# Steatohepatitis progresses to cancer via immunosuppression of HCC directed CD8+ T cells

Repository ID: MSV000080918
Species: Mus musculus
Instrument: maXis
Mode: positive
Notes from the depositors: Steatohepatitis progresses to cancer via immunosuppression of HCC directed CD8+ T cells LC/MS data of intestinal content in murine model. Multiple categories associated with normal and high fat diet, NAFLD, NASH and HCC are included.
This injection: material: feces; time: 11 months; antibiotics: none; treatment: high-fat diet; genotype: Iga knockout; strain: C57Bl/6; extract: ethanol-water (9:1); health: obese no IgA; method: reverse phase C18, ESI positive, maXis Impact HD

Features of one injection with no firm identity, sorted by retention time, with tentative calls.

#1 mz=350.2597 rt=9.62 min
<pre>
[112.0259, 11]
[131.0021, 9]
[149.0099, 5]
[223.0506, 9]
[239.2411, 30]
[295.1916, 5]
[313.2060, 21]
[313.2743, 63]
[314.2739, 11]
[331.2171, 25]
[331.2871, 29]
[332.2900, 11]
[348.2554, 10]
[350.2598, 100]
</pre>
Unknown.

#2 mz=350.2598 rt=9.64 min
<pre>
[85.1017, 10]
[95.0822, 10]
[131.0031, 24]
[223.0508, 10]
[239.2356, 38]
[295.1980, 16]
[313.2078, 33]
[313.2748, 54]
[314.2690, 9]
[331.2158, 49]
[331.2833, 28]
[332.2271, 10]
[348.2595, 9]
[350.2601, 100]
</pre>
By mass alone: 85.1017 C6H13+.

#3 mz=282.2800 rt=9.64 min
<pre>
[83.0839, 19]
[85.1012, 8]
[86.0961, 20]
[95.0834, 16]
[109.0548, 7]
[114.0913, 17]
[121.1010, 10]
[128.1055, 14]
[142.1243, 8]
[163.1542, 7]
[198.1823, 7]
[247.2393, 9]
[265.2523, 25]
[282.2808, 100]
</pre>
Composition C18H36NO+; not identified further.

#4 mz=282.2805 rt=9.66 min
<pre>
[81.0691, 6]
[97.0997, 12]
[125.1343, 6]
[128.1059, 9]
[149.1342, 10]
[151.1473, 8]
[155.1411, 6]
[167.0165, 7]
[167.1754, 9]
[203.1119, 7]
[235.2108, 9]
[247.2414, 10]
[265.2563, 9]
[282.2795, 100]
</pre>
Composition C18H36NO+; not identified further.

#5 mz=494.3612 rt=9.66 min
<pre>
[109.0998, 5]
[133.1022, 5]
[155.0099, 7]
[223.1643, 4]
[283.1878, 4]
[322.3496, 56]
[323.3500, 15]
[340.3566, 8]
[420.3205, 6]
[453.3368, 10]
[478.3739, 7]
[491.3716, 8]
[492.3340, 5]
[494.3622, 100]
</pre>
Composition C25H53NO6P+; not identified further. A better scan would help confirm this.

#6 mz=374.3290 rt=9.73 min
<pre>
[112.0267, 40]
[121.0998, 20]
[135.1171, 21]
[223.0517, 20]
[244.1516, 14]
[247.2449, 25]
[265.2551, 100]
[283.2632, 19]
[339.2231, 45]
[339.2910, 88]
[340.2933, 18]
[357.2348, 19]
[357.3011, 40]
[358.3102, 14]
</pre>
Composition C21H44NO4+; not identified further. A better scan would help confirm this.

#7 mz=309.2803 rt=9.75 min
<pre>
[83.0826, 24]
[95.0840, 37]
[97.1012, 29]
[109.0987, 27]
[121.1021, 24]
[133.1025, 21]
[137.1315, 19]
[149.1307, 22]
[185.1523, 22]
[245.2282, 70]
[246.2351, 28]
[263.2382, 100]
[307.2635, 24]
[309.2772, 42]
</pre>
Likely formula C20H36O2 ([M+H]+, ion C20H37O2+).

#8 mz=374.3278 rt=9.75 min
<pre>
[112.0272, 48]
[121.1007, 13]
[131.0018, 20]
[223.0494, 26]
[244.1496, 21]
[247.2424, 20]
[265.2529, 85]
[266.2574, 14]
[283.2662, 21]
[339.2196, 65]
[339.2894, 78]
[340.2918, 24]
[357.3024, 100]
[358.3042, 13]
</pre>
Composition C21H44NO4+; not identified further. A better scan would help confirm this.

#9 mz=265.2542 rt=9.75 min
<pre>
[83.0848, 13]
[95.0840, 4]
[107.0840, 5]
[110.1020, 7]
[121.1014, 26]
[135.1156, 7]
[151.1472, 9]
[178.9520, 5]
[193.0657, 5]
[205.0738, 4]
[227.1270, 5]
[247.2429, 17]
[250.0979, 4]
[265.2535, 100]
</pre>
Composition C18H33O+; not identified further.

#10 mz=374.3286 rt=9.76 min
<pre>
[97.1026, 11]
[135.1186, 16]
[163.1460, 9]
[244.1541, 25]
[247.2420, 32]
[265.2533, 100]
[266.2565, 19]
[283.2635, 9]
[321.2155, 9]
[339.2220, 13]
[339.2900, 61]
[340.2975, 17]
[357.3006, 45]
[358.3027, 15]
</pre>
Likely formula C21H40O4 ([M+NH4]+, ion C21H44NO4+). Class: Glycerolipids. A better scan would help confirm this.
Peak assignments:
- 247.2420: C18H31+
- 265.2533: C18H33O+
- 283.2635: C18H35O2+
- 339.2900: C21H39O3+
- 357.3006: C21H41O4+

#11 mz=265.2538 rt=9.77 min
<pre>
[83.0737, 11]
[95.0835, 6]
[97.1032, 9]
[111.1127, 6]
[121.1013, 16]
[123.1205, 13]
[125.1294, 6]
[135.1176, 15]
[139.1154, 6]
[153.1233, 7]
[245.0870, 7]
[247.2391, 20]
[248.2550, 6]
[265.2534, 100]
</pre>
Composition C18H33O+; not identified further. May be an in-source fragment.

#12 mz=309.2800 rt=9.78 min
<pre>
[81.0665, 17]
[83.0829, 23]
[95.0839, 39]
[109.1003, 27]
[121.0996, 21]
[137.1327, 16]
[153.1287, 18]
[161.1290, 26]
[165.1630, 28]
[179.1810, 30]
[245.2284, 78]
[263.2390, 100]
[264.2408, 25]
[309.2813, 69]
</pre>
Composition C20H37O2+; not identified further. A better scan would help confirm this.

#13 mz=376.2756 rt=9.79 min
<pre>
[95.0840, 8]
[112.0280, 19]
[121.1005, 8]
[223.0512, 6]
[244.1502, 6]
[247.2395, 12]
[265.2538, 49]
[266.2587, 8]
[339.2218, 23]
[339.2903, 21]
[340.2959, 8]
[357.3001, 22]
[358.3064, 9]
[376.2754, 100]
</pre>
By mass alone: 121.1005 C9H13+.

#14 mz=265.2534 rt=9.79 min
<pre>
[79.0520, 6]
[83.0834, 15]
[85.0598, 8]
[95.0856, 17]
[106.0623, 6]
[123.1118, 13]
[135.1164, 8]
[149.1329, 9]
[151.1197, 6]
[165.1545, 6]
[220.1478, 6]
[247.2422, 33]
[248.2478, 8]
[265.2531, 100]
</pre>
Composition C18H33O+; not identified further. May be an in-source fragment.

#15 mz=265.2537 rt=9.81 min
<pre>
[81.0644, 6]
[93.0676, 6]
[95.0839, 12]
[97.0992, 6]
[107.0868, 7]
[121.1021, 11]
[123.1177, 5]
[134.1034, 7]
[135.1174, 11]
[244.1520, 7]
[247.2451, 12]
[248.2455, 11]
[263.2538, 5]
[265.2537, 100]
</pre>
Composition C18H33O+; not identified further. May be an in-source fragment.

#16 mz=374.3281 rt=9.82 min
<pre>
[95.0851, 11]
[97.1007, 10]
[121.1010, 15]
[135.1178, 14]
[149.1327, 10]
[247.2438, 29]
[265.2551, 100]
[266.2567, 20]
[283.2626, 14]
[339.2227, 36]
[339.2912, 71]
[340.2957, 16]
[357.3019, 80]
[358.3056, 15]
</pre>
Composition C21H44NO4+; not identified further. Class: Glycerolipids.
Peak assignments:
- 95.0851: C7H11+
- 97.1007: C7H13+
- 121.1010: C9H13+
- 135.1178: C10H15+
- 149.1327: C11H17+
- 247.2438: C18H31+
- 283.2626: C18H35O2+
- 339.2912: C21H39O3+
- 357.3019: C21H41O4+

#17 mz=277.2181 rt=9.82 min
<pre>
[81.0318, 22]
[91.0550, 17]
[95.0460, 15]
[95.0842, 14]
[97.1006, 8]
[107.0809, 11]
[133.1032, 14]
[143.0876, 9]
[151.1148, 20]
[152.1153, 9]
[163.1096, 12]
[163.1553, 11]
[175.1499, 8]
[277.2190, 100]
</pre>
By mass alone: 91.0550 C7H7+. Commonly read as 91.0550 (benzyl or tropylium), though other structures fit.

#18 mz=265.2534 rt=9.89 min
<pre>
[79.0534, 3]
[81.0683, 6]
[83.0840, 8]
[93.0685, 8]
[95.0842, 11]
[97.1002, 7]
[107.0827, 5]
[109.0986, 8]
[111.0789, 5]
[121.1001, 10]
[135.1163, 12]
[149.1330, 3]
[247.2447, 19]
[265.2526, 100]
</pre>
Composition C18H33O+; not identified further. A better scan would help confirm this.

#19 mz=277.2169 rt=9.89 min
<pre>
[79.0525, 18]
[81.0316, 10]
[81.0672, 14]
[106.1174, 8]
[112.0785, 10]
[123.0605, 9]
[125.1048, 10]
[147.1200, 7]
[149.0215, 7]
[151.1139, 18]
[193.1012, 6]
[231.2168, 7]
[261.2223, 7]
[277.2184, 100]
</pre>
Ion formula probably C18H29O2+.

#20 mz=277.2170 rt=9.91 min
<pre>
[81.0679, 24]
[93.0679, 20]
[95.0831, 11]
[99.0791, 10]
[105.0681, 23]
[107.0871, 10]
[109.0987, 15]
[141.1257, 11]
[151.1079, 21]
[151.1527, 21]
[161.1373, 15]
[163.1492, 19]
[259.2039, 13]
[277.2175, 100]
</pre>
Composition C18H29O2+; not identified further. Much of the strong signal is not assigned to this ion.

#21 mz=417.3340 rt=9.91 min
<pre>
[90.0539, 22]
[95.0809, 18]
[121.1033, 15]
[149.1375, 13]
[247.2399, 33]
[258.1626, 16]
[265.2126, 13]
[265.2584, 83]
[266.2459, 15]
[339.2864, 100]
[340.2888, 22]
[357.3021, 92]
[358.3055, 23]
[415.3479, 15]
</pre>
Precursor loses C6H6 to 339.2864. By mass alone: 90.0539 C3H8NO2+.

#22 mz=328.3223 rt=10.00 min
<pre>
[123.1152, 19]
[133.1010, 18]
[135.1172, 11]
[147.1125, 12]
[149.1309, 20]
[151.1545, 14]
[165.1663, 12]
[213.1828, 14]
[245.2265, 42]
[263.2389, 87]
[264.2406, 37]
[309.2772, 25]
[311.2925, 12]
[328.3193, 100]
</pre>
Ion formula probably C20H42NO2+. Much of the strong signal is not assigned to this ion.

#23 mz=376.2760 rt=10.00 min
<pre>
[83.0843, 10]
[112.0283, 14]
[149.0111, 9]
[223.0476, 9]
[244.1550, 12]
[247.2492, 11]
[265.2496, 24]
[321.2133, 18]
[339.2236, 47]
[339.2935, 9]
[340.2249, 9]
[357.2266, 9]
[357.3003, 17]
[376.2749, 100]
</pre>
Not annotated.

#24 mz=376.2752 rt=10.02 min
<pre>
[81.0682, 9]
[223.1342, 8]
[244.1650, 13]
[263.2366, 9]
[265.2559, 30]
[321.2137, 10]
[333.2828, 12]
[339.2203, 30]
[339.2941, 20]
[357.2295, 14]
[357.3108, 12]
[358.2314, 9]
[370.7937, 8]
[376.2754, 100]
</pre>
No confident match or formula.

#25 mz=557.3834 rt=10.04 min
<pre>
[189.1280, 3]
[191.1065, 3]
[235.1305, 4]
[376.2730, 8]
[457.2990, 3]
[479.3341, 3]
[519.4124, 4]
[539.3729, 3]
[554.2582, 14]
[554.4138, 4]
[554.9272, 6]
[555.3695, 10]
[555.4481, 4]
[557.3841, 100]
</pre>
Precursor loses H2O to 539.3729, C6H6 to 479.3341.

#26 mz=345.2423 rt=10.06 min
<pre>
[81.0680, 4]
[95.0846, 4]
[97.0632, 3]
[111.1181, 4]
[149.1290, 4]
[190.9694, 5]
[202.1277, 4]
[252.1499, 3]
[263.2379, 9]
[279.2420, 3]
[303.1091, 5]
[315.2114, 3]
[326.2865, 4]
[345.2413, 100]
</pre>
Ion formula probably C22H33O3+. A better scan would help confirm this.

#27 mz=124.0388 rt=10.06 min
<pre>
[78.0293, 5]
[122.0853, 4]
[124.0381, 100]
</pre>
Composition C6H6NO2+; not identified further. A better scan would help confirm this.

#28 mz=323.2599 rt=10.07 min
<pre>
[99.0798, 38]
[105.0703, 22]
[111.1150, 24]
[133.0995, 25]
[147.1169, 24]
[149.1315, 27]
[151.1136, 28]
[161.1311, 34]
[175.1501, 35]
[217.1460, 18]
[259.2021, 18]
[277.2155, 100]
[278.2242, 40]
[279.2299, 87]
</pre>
By mass alone: 147.1169 C11H15+, 105.0703 C8H9+.

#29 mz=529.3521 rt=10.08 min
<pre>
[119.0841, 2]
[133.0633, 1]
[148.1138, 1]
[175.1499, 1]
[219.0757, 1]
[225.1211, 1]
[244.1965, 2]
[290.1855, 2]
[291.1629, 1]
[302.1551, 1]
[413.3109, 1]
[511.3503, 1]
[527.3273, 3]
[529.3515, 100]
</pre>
Ion formula probably C30H50NaO6+. A better scan would help confirm this.
